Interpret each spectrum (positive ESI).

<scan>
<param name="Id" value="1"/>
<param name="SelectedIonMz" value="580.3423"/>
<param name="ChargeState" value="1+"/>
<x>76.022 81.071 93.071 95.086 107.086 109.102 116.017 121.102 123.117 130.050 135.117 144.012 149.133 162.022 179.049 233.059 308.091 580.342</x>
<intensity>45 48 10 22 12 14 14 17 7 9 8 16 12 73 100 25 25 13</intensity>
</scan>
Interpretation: Ion C30H50N3O6S+, likely [M+H]+ of C30H49N3O6S; structure open. Likely class: Carboxylic acids and derivatives. Elutes at 9.1 min.
Possible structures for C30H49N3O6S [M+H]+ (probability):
CC(C)=CCCC(C)=CCCC(C)=CCCC(C)=CCSCC(NC(=O)CCC(N)C(=O)O)C(=O)NCC(=O)O 0.47
CC(C)=CCCC(C)=CCCC(C)=CCCC(C)=CCNC(CCC(=O)NC(CS)C(=O)NCC(=O)O)C(=O)O 0.14
none of these 0.39
Fragment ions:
76.022 C2H6NS+
81.071 C6H9+
93.071 C7H9+
95.086 C7H11+
107.086 C8H11+
109.102 C8H13+
116.017 C4H6NOS+
121.102 C9H13+
123.117 C9H15+
130.050 C5H8NO3+
135.117 C10H15+
144.012 C5H6NO2S+
149.133 C11H17+
162.022 C5H8NO3S+
580.342 C30H50N3O6S+ (precursor)

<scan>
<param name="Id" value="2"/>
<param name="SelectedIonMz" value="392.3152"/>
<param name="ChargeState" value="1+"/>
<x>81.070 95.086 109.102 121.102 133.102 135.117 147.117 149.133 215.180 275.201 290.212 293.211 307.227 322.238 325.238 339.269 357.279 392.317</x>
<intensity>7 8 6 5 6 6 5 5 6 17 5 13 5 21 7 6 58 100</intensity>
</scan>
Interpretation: Tentative composition C24H42NO3+. Elutes at 8.7 min.
Fragment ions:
81.070 C6H9+
95.086 C7H11+
109.102 C8H13+
121.102 C9H13+
133.102 C10H13+
135.117 C10H15+
147.117 C11H15+
149.133 C11H17+
215.180 C16H23+
275.201 C18H27O2+
290.212 C18H28NO2+
293.211 C18H29O3+ (loss of C6H13N)
307.227 C19H31O3+ (loss of C5H11N)
322.238 C19H32NO3+ (loss of C5H10)
339.269 C24H35O+ (loss of 2 H2O + NH3)
357.279 C24H37O2+ (loss of H2O + NH3)
392.317 C24H42NO3+ (precursor)

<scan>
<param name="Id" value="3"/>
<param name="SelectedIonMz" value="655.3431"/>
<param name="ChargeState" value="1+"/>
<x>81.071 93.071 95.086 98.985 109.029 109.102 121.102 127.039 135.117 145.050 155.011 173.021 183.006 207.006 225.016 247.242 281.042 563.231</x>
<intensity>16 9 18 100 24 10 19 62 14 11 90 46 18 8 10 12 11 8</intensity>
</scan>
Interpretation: Tentatively the lipid PI 21:1 (C30H55O13P, [M+H]+). Elutes at 9.1 min.
Fragment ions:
81.071 C6H9+
93.071 C7H9+
95.086 C7H11+
98.985 H4O4P+
109.029 C6H5O2+
109.102 C8H13+
121.102 C9H13+
127.039 C6H7O3+
135.117 C10H15+
145.050 C6H9O4+
155.011 C3H8O5P+
173.021 C3H10O6P+
183.006 C4H8O6P+
207.006 C6H8O6P+
225.016 C6H10O7P+
247.242 C18H31+
281.042 C9H14O8P+

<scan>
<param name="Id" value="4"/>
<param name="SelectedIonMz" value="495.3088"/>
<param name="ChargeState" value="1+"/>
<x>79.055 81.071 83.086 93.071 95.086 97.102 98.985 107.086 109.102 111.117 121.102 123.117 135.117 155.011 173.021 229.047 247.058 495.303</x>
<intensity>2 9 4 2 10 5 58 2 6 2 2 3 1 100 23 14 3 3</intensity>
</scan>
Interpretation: Ion C24H48O8P+, likely [M+H]+ of C24H47O8P; structure open. Likely class: Glycerophospholipids. Elutes at 9.1 min.
Fragment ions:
81.071 C6H9+
83.086 C6H11+
95.086 C7H11+
97.102 C7H13+
98.985 H4O4P+
109.102 C8H13+
155.011 C3H8O5P+
173.021 C3H10O6P+
229.047 C6H14O7P+

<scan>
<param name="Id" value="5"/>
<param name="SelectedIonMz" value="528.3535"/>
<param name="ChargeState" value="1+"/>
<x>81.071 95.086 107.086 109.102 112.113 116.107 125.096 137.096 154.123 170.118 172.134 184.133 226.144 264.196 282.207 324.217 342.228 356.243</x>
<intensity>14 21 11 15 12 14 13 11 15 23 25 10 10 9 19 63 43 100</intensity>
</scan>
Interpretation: Formula candidates: C28H50NO8+ 0.79. Under C28H50NO8+: fragment formulas: 356.243 C19H34NO5+, 342.228 C18H32NO5+, 324.217 C18H30NO4+, 282.207 C16H28NO3+, 264.196 C16H26NO2+, 226.144 C12H20NO3+, 184.133 C10H18NO2+, 172.134 C9H18NO2+, 170.118 C9H16NO2+, 154.123 C9H16NO+, 137.096 C9H13O+, 125.096 C8H13O+, 116.107 C6H14NO+, 112.113 C7H14N+, 109.102 C8H13+, 107.086 C8H11+, 95.086 C7H11+, 81.071 C6H9+. Elutes at 9.2 min.

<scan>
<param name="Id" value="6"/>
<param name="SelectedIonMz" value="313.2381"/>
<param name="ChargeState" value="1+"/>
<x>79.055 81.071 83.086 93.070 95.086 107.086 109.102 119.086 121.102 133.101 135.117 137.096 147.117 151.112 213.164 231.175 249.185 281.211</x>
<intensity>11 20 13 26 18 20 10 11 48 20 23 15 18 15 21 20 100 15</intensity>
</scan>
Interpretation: Tentatively dimethyl (E)-hexadec-7-enedioate, COC(=O)CCCCCC=CCCCCCCCC(=O)OC or a related isomer (C18H32O4, [M+H]+). Elutes at 9.1 min.
Possible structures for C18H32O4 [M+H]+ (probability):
dimethyl (E)-hexadec-7-enedioate, COC(=O)CCCCCC=CCCCCCCCC(=O)OC 0.35
none of these 0.65
Fragment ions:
79.055 C6H7+
81.071 C6H9+
83.086 C6H11+
93.070 C7H9+
95.086 C7H11+
107.086 C8H11+
109.102 C8H13+
119.086 C9H11+
121.102 C9H13+
133.101 C10H13+
135.117 C10H15+
137.096 C9H13O+
147.117 C11H15+
151.112 C10H15O+
213.164 C16H21+
231.175 C16H23O+ (loss of C2H10O3)
249.185 C16H25O2+ (loss of C2H8O2)
281.211 C17H29O3+ (loss of CH4O)

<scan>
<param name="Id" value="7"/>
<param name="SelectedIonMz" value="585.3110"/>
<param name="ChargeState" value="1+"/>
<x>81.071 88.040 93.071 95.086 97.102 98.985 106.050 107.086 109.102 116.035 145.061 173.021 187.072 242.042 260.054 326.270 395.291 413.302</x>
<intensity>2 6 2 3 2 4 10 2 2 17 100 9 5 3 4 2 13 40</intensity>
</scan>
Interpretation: Small ions: 145.061 C5H9N2O3+, 116.035 C4H6NO3+, 106.050 C3H8NO3+, 88.040 C3H6NO2+. Elutes at 8.8 min.

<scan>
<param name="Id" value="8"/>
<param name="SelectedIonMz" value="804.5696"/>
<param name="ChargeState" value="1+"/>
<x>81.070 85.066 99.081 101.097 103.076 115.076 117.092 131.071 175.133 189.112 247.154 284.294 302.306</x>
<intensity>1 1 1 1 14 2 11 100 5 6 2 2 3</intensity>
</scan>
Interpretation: Ion C39H82NO15+, likely [M+NH4]+ of C39H78O15; structure open. Elutes at 9.0 min.
Possible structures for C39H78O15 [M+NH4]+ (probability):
CC(O)COC(C)COC(C)COC(C)COC(C)COC(C)COC(C)COC(C)COC(C)COC(C)COC(C)COC(C)COC(C)C(=O)O (in silico) 0.07
CC(O)COC(C)COC(C)COC(C)COC(C)COC(C)COC(C)COC(C)COC(C)COC(C)COC(C)COC(C)COCCC(=O)O 0.06
none of these 0.87
Fragment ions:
103.076 C5H11O2+
117.092 C6H13O2+
131.071 C6H11O3+
175.133 C9H19O3+
189.112 C9H17O4+

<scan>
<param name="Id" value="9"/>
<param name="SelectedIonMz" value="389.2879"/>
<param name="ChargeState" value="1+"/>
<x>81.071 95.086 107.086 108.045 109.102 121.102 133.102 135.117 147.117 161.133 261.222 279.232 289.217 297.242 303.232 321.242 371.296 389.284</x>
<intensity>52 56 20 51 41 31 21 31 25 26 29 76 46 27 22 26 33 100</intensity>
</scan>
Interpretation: Small ions: 161.133 C12H17+, 147.117 C11H15+, 135.117 C10H15+, 133.102 C10H13+, 121.102 C9H13+, 109.102 C8H13+, 108.045 C6H6NO+, 107.086 C8H11+, 95.086 C7H11+, 81.071 C6H9+. Elutes at 9.0 min.

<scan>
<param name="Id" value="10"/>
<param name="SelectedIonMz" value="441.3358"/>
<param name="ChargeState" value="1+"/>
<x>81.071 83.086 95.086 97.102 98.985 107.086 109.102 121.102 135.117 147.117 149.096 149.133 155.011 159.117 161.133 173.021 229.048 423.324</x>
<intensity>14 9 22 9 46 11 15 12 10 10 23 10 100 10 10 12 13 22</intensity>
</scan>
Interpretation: Composition C29H45O3+; not identified further. This scan alone may not settle the call. Some main peaks are unassigned, so the spectrum may be mixed. Elutes at 8.9 min.

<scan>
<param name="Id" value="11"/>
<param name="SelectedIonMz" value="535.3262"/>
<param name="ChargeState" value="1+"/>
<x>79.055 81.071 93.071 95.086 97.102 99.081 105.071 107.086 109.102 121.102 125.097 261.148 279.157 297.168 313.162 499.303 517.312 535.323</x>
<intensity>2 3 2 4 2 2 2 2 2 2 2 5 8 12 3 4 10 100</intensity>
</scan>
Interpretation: Tentative composition C28H48NaO8+. Elutes at 8.7 min.
Fragment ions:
79.055 C6H7+
81.071 C6H9+
93.071 C7H9+
95.086 C7H11+
97.102 C7H13+
99.081 C6H11O+
105.071 C8H9+
107.086 C8H11+
109.102 C8H13+
121.102 C9H13+
125.097 C8H13O+
261.148 C14H22NaO3+
279.157 C14H24NaO4+
297.168 C14H26NaO5+
313.162 C14H26NaO6+
535.323 C28H48NaO8+ (precursor)

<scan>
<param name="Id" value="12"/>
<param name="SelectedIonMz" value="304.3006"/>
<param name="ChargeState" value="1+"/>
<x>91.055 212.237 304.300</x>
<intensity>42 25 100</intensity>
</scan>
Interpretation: [M]+ of C21H38N: Benzododecinium, CCCCCCCCCCCC[N+](C)(C)Cc1ccccc1, or an isomer much like it. Likely class: Benzene and substituted derivatives. Elutes at 9.1 min.
Possible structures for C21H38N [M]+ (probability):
Benzododecinium, CCCCCCCCCCCC[N+](C)(C)Cc1ccccc1 0.97
none of these 0.03
Fragment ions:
91.055 C7H7+
212.237 C14H30N+ (loss of C7H8)
304.300 C21H38N+ (precursor)

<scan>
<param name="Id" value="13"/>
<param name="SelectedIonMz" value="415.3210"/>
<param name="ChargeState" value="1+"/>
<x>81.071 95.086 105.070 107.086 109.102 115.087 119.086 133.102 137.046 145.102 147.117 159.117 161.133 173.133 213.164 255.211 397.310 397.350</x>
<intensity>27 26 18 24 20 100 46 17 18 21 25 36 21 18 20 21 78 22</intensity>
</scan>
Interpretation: Composition C27H43O3+; not identified further. Likely class: Steroids and steroid derivatives. Elutes at 8.9 min.
Possible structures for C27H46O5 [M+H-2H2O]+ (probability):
CCCOC(=O)CCC(C)C1CCC2C3C(O)CC4CC(O)CCC4(C)C3CC(O)C12C 0.07
CC(C)OC(=O)CCC(C)C1CCC2C3C(O)C(O)C4CC(O)CCC4(C)C3CCC12C 0.07
CC(CCC(=O)OCCCO)C1CCC2C3C(O)CC4CC(O)CCC4(C)C3CCC12C 0.06
none of these 0.80
Fragment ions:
81.071 C6H9+
95.086 C7H11+
105.070 C8H9+
107.086 C8H11+
109.102 C8H13+
119.086 C9H11+
133.102 C10H13+
145.102 C11H13+
147.117 C11H15+
159.117 C12H15+
161.133 C12H17+
173.133 C13H17+
213.164 C16H21+
255.211 C19H27+
397.310 C27H41O2+ (loss of H2O)

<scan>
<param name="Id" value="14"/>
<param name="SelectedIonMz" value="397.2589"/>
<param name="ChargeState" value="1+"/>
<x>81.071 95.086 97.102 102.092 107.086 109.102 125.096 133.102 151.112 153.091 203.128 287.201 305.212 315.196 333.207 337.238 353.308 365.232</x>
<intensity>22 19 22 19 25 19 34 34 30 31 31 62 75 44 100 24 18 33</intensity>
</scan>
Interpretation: Tentative composition C20H38NaO6+. This ion alone may not settle the call. Elutes at 9.1 min.
Fragment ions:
81.071 C6H9+
95.086 C7H11+
97.102 C7H13+
107.086 C8H11+
109.102 C8H13+
125.096 C8H13O+
133.102 C10H13+
151.112 C10H15O+
153.091 C9H13O2+
203.128 C10H19O4+
287.201 C19H27O2+
305.212 C19H29O3+ (loss of CH9NaO3)
337.238 C20H33O4+ (loss of H5NaO2)
365.232 C19H34NaO5+ (loss of CH4O)

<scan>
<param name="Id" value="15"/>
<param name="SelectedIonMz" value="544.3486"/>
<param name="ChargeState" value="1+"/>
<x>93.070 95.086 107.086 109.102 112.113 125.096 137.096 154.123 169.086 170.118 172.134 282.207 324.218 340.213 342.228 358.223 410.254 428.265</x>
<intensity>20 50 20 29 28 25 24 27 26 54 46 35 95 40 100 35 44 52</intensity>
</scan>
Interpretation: Ion C28H50NO9+, likely [M+H]+ of C28H49NO9; structure open. Elutes at 8.8 min.
Fragment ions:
93.070 C7H9+
95.086 C7H11+
107.086 C8H11+
109.102 C8H13+
112.113 C7H14N+
125.096 C8H13O+
137.096 C9H13O+
154.123 C9H16NO+
169.086 C9H13O3+
170.118 C9H16NO2+
172.134 C9H18NO2+
282.207 C16H28NO3+
324.218 C18H30NO4+
340.213 C18H30NO5+
342.228 C18H32NO5+
358.223 C18H32NO6+
410.254 C22H36NO6+
428.265 C22H38NO7+

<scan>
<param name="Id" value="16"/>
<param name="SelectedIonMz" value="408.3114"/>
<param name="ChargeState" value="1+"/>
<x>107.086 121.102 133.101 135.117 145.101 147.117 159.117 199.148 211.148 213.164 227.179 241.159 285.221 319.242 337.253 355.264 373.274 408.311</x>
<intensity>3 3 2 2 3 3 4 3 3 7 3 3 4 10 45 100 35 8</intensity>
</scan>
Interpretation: [M+NH4]+ of C24H38O4; probably 7alpha-hydroxy-3-oxo-5beta-cholan-24-oate, CC(CCC(=O)O)C1CCC2C3C(O)CC4CC(=O)CCC4(C)C3CCC12C or a near isomer. Elutes at 8.7 min.
Possible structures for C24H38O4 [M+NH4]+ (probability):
12alpha-hydroxy-3-oxo-5beta-cholan-24-oate, CC(CCC(=O)O)C1CCC2C3CCC4CC(=O)CCC4(C)C3CC(O)C12C 0.28
7alpha-hydroxy-3-oxo-5beta-cholan-24-oate, CC(CCC(=O)O)C1CCC2C3C(O)CC4CC(=O)CCC4(C)C3CCC12C 0.21
CC(CCC(=O)O)C1CCC2C3CC(=O)C4CC(O)CCC4(C)C3CCC12C 0.03
none of these 0.48
Fragment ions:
159.117 C12H15+
213.164 C16H21+
319.242 C24H31+ (loss of H11NO4)
337.253 C24H33O+ (loss of H9NO3)
355.264 C24H35O2+ (loss of 2 H2O + NH3)
373.274 C24H37O3+ (loss of H2O + NH3)
408.311 C24H42NO4+ (precursor)

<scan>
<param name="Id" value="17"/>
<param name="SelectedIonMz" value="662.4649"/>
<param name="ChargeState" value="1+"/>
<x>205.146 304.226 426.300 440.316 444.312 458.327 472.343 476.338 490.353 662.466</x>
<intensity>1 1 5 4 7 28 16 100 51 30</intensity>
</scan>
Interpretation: Formula candidates: C38H64NO8+ 0.46. Elutes at 9.2 min.

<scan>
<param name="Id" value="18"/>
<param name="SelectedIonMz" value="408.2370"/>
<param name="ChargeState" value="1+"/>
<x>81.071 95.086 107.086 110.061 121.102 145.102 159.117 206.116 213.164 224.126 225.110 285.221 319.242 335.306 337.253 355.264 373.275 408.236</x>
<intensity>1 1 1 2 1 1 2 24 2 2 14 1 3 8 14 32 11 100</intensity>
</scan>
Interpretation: Small ions: 159.117 C12H15+, 110.061 C6H8NO+. Elutes at 8.8 min.

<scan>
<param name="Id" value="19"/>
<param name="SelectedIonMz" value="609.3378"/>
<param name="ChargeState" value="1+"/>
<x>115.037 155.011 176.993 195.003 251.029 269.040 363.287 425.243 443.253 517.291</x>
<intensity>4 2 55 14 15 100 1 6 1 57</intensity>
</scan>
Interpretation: Tentative composition C27H55NaO11P+. Elutes at 9.1 min.
Possible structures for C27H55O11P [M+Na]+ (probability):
CCCCCCCCCCCCCCCCCC(=O)OCC(O)COP(=O)(OCC(O)CO)OCC(O)CO (in silico) 0.15
none of these 0.85
Fragment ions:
176.993 C3H7NaO5P+
195.003 C3H9NaO6P+
251.029 C6H13NaO7P+
517.291 C24H47NaO8P+ (loss of C3H8O3)

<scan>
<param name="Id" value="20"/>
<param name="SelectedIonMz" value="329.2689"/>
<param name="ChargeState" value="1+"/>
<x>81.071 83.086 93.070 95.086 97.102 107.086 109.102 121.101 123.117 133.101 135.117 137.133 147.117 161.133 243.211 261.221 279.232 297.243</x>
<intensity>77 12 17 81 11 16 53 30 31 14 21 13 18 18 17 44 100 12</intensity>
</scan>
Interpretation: Tentatively the lipid FA 18:1;O2 methyl ester (C19H36O4, [M+H]+). Elutes at 9.2 min.
Fragment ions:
81.071 C6H9+
83.086 C6H11+
93.070 C7H9+
95.086 C7H11+
97.102 C7H13+
107.086 C8H11+
109.102 C8H13+
121.101 C9H13+
123.117 C9H15+
133.101 C10H13+
135.117 C10H15+
137.133 C10H17+
147.117 C11H15+
161.133 C12H17+
243.211 C18H27+ (loss of CH10O4)
261.221 C18H29O+ (loss of CH8O3)
279.232 C18H31O2+ (loss of CH6O2)
297.243 C18H33O3+ (loss of CH4O)

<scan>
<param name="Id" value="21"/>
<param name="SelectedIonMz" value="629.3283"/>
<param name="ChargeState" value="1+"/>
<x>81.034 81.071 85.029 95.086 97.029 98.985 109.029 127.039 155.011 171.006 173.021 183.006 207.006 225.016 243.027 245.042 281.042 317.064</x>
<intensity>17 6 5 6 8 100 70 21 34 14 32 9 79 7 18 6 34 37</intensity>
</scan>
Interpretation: Small ions: 127.039 C6H7O3+, 109.029 C6H5O2+, 97.029 C5H5O2+, 95.086 C7H11+, 85.029 C4H5O2+, 81.071 C6H9+, 81.034 C5H5O+. Formula candidates: C28H54O13P+ 0.28; C33H50NaO10+ 0.11. Elutes at 9.1 min.

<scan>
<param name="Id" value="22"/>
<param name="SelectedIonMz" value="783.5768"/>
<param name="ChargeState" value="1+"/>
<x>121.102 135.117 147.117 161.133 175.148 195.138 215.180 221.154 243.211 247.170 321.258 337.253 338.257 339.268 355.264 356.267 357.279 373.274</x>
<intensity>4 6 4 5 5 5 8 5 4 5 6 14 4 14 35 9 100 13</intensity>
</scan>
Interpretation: Tentative composition C48H79O8+. Elutes at 8.7 min.
Possible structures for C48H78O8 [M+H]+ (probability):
CC(CCC(=O)O)C1CCC2C3C(O)CC4CC(OC(=O)CCC(C)C5CCC6C7C(O)CC8CC(O)CCC8(C)C7CC(O)C56C)CCC4(C)C3CCC12C 0.08
CC(CCC(=O)OC1CCC2(C)C(C1)CC(O)C1C2CC(O)C2(C)C(C(C)CCC(=O)O)CCC12)C1CCC2C3CCC4CC(O)CCC4(C)C3CC(O)C12C 0.03
none of these 0.89
Fragment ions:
121.102 C9H13+
135.117 C10H15+
147.117 C11H15+
161.133 C12H17+
175.148 C13H19+
195.138 C12H19O2+
215.180 C16H23+
221.154 C14H21O2+
243.211 C18H27+
247.170 C16H23O2+
321.258 C24H33+
337.253 C24H33O+
339.268 C24H35O+
355.264 C24H35O2+
357.279 C24H37O2+
373.274 C24H37O3+

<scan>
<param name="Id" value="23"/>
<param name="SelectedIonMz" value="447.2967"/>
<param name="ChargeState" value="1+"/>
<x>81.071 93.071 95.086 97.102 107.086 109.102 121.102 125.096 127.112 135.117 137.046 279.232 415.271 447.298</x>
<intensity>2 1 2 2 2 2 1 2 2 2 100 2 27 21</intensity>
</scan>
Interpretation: Precursor loses CH4O to 415.271. Small ions: 137.046 C5H5N4O+. Formula candidates: C24H39N4O4+ 0.35; C24H47O3S2+ 0.10. Elutes at 8.9 min.

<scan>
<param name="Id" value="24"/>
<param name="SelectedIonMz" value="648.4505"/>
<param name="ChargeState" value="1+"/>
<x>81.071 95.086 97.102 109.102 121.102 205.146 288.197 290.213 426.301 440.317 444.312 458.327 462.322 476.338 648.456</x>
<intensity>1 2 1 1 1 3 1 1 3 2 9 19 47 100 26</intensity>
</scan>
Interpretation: Formula candidates: C37H62NO8+ 0.19. Elutes at 8.8 min.

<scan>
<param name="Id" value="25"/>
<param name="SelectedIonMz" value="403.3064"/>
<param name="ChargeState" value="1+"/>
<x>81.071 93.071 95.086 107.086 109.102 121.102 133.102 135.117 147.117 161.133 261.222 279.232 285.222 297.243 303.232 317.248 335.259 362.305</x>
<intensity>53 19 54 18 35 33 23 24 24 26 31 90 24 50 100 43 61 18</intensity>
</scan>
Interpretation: Ion C22H43O6+, likely [M+H]+ of C22H42O6; structure open. Elutes at 8.9 min.
Fragment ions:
81.071 C6H9+
93.071 C7H9+
95.086 C7H11+
107.086 C8H11+
109.102 C8H13+
121.102 C9H13+
133.102 C10H13+
135.117 C10H15+
147.117 C11H15+
161.133 C12H17+
285.222 C20H29O+
297.243 C18H33O3+
303.232 C20H31O2+
317.248 C21H33O2+ (loss of CH10O4)
335.259 C21H35O3+ (loss of CH8O3)

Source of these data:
Organism or sample type: Mus musculus
Acquired on: Q Exactive
Study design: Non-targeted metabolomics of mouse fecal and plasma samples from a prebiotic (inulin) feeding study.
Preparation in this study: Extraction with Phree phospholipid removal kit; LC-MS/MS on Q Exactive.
Extract: Phree phospholipid removal kit
Material: feces
Treatment: inulin prebiotic
Data set: Plasma and Fecal Samples
Keywords: metabolomics, plasma
